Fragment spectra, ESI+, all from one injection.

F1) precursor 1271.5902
85.029 (75) C4H5O2+ | 95.086 (46) C7H11+ | 97.029 (41) C5H5O2+ | 109.101 (41) C8H13+ | 119.085 (31) C9H11+ | 121.101 (33) C9H13+ | 127.039 (34) C6H7O3+ | 133.101 (46) C10H13+ | 135.117 (31) C10H15+ | 141.018 (67) C6H5O4+ | 145.049 (45) C6H9O4+ | 145.101 (42) C11H13+ | 147.117 (47) C11H15+ | 149.133 (42) C11H17+ | 159.117 (35) C12H15+ | 161.133 (32) C12H17+ | 173.132 (40) C13H17+ | 175.148 (31) C13H19+ | 187.148 (41) C14H19+ | 189.164 (45) C14H21+ | 201.164 (31) C15H21+ | 215.143 (30) C15H19O+ | 229.159 (60) C16H21O+ | 247.169 (33) C16H23O2+ | 435.325 (100) C30H43O2+ | 453.336 (90) C30H45O3+ | 471.346 (46) C30H47O4+ | 489.358 (34) C30H49O5+
-> Best ion formula, uncertain: C58H95O30+. Confidence 0.83. tR 2.5 min.

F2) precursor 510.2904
69.034 (6) C4H5O+ | 71.049 (5) C4H7O+ | 85.029 (7) C4H5O2+ | 87.044 (5) C4H7O2+ | 93.070 (5) C7H9+ | 97.029 (10) C5H5O2+ | 115.039 (17) C5H7O3+ | 133.050 (14) C5H9O4+ | 135.117 (12) C10H15+ | 153.018 (8) C7H5O4+ | 153.128 (100) C10H17O+ | 154.131 (12)
-> Best ion formula, uncertain: C23H44NO11+. Confidence 0.61. tR 2.5 min.

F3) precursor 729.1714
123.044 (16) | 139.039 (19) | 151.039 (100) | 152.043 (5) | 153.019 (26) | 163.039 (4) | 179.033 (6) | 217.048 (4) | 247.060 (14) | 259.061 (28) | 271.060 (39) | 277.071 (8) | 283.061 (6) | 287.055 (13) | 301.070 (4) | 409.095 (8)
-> Ranked ion formulas (unconfirmed): C19H41N2O25S+ 0.87. If C19H41N2O25S+: peaks explained: 409.095 C10H21N2O15+, 217.048 C4H13N2O6S+, 179.033 C9H7O4+, 163.039 C9H7O3+, 153.019 C7H5O4+, 151.039 C8H7O3+, 139.039 C7H7O3+, 123.044 C7H7O2+. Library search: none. tR 2.6 min.

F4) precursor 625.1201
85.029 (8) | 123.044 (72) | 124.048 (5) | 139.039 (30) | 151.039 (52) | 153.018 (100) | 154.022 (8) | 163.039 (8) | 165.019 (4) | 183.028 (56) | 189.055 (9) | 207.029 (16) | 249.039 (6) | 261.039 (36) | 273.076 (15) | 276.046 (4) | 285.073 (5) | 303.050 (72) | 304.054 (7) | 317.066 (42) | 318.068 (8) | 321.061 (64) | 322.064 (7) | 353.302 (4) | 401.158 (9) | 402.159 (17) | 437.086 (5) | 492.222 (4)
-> Low-mass fragments fit 85.029 C4H5O2+. Ranked ion formulas (unconfirmed): C18H29N2O22+ 0.16. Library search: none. tR 2.6 min.

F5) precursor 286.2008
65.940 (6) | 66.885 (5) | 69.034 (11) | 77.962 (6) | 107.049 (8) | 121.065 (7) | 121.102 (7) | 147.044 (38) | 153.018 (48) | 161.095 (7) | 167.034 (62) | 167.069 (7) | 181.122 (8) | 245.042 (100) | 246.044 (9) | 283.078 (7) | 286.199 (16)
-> Low-mass fragments fit 121.102 C9H13+, 69.034 C4H5O+. Formula: undetermined. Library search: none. tR 2.6 min.

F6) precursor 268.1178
136.062 (4) | 223.060 (100) C11H11O5+ (loss of C2H7N) | 224.064 (13)
-> Best ion formula, uncertain: C13H18NO5+. Confidence 0.68. tR 2.6 min.

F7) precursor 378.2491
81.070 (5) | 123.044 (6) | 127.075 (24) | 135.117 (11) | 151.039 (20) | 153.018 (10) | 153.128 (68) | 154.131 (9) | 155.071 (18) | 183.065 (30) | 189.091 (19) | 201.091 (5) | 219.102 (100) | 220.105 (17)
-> Low-mass fragments fit 155.071 C8H11O3+, 135.117 C10H15+. Ranked ion formulas (unconfirmed): C18H36NO7+ 0.26. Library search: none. tR 2.6 min.

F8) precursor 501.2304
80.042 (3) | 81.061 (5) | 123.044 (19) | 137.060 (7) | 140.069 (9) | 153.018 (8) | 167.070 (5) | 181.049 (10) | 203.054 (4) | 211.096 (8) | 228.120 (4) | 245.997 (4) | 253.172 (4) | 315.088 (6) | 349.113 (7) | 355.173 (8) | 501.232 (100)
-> Mass differences fit C6H10O4 to 355.173. Low-mass fragments fit 123.044 C7H7O2+. Formula: undetermined. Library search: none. tR 2.6 min.

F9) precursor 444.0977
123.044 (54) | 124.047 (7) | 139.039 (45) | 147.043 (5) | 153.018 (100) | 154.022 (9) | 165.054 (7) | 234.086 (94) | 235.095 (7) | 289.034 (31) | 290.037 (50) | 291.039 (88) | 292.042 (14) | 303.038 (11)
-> Formula: undetermined. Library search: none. tR 2.6 min.

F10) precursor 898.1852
123.044 (12) C7H7O2+ | 153.018 (5) C7H5O4+ | 289.034 (100) C14H9O7+ | 290.037 (12) | 301.032 (8) | 441.081 (27) C22H17O10+ | 442.085 (8)
-> Ion C44H36NO20+, likely [2M+NH4]+ of C22H16O10; structure open. Class: Flavonoids. Another ion of the same compound would help confirm this. Confidence 0.86. tR 2.7 min.

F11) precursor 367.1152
79.091 (4) | 95.084 (4) | 137.060 (7) C8H9O2+ | 153.018 (7) C7H5O4+ | 367.114 (100) C19H20NaO6+ (precursor)
-> Best ion formula, uncertain: C19H20NaO6+. Confidence 0.62. tR 2.7 min.
Ranked candidates for C19H20O6 [M+Na]+: COc1cc(OC)c2c(c1)OCC(Cc1ccc(O)c(OC)c1)C2=O (in silico), p=7%; COc1cc(CC2COc3c(C)c(O)c(C)c(O)c3C2=O)ccc1O, p=5%; COc1cc(OC)c2c(c1)OCC(Cc1ccc(OC)c(O)c1)C2=O, p=4%; COc1ccc(CC2COc3c(C)c(O)c(C)c(O)c3C2=O)cc1O, p=3%; COc1ccc(CC2COc3cc(OC)c(C)c(O)c3C2=O)c(O)c1, p=3%; something else, p=78%

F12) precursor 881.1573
123.044 (26) C7H7O2+ | 127.039 (12) C6H7O3+ | 137.060 (15) C8H9O2+ | 139.039 (22) C7H7O3+ | 151.039 (18) C8H7O3+ | 153.019 (16) C7H5O4+ | 163.039 (4) C9H7O3+ | 247.060 (6) C13H11O5+ | 259.061 (7) C14H11O5+ | 271.060 (4) C15H11O5+ | 287.054 (14) C15H11O6+ | 289.034 (100) C14H9O7+ | 289.066 (7) | 290.037 (14) | 291.086 (4) C15H15O6+ | 299.053 (5) C16H11O6+ | 301.035 (8) C15H9O7+ | 301.069 (6) | 303.085 (15) C16H15O6+ | 402.345 (4) | 441.081 (13) C22H17O10+ | 873.574 (5)
-> Ion C44H33O20+, likely [2M+H]+ of C22H16O10; structure open. Another ion of the same compound would help confirm this. Confidence 0.72. tR 2.7 min.

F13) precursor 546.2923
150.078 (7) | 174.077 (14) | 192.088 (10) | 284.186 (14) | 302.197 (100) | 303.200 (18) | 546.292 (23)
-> Formula: undetermined. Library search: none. tR 2.7 min.

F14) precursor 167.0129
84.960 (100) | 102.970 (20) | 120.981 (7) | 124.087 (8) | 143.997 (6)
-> Reads as inorganic or metal-containing ion. Confidence 0.80. tR 2.7 min.

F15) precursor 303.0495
74.097 (1) | 107.049 (1) C7H7O+ | 123.044 (8) C7H7O2+ | 137.024 (3) C7H5O3+ | 137.060 (8) | 139.039 (3) C7H7O3+ | 147.044 (3) C9H7O2+ | 151.039 (21) C8H7O3+ | 152.042 (1) | 153.019 (1) C7H5O4+ | 163.039 (1) C9H7O3+ | 165.055 (1) | 167.034 (1) C8H7O4+ | 180.102 (6) | 181.049 (1) | 193.049 (1) | 224.096 (1) | 227.023 (3) | 229.051 (2) | 243.065 (1) | 245.791 (1) | 258.028 (3) | 285.075 (1) | 303.049 (100) C15H11O7+ (precursor)
-> Best ion formula, uncertain: C15H11O7+. Confidence 0.84. tR 2.7 min.

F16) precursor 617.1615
97.028 (4) C5H5O2+ | 123.044 (39) C7H7O2+ | 147.044 (15) C9H7O2+ | 151.039 (33) C8H7O3+ | 153.019 (35) C7H5O4+ | 153.055 (6) C8H9O3+ | 167.070 (6) C9H11O3+ | 227.055 (18) C10H11O6+ | 313.070 (78) C17H13O6+ | 314.074 (13) | 325.071 (100) C18H13O6+ | 326.074 (19) | 341.103 (5) C19H17O6+ | 373.128 (17) C20H21O7+ | 465.117 (12) C25H21O9+
-> Ion C33H29O12+, likely [M+H]+ of C33H28O12; structure open. Confidence 0.85. tR 2.7 min.

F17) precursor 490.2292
57.034 (9) C3H5O+ | 71.049 (67) C4H7O+ | 75.044 (9) C3H7O2+ | 83.049 (7) C5H7O+ | 85.029 (100) C4H5O2+ | 129.055 (56) C6H9O3+ | 137.060 (5) C8H9O2+ | 147.065 (17) C6H11O4+ | 165.091 (21) C10H13O2+
-> Tentatively Eugenol rutinoside, C=CCc1ccc(OC2OC(COC3OC(C)C(O)C(O)C3O)C(O)C(O)C2O)c(OC)c1 or a related isomer (C22H32O11, [M+NH4]+). Confidence 0.52. tR 2.7 min.
Ranked candidates for C22H32O11 [M+NH4]+: Eugenol rutinoside, C=CCc1ccc(OC2OC(COC3OC(C)C(O)C(O)C3O)C(O)C(O)C2O)c(OC)c1, p=35%; something else, p=65%

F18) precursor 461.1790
219.063 (9) C10H12NaO4+ | 234.086 (97) C11H15NaO4+• | 235.090 (12) | 461.178 (100) C22H30NaO9+ (precursor)
-> Tentatively COc1cc(C(O)C(CO)Oc2c(OC)cc(CCCO)cc2OC)cc(OC)c1O (C22H30O9, [M+Na]+). Confidence 0.51. tR 2.7 min.
Ranked candidates for C22H30O9 [M+Na]+: COc1cc(C(O)C(CO)Oc2c(OC)cc(CCCO)cc2OC)cc(OC)c1O, p=51%; something else, p=49%

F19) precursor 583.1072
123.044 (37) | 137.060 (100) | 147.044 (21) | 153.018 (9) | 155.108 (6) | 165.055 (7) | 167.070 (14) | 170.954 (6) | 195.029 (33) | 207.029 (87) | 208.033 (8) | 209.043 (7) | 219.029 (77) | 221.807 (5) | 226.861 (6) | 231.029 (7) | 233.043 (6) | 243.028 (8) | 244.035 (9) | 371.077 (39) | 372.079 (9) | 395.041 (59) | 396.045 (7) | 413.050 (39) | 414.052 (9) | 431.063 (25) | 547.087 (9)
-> Ranked ion formulas (unconfirmed): C28H23O14+ 0.76. If C28H23O14+: fragments: 547.087 C28H19O12+, 431.063 C20H15O11+, 413.050 C20H13O10+, 395.041 C20H11O9+, 371.077 C19H15O8+, 243.028 C13H7O5+, 231.029 C12H7O5+, 219.029 C11H7O5+, 207.029 C10H7O5+, 195.029 C9H7O5+, 167.070 C9H11O3+, 165.055 C9H9O3+, 153.018 C7H5O4+, 147.044 C9H7O2+, 137.060 C8H9O2+, 123.044 C7H7O2+. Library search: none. tR 2.7 min.

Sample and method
Sample origin: Mus musculus
MS platform: Q Exactive
Study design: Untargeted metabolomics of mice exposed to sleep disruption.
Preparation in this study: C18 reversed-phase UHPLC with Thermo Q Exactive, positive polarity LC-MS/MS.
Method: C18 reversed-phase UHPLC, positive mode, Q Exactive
Strain: C57BL/6N
Treatment: sleep disruption (group not specified)
Project: ONR MouseStudy
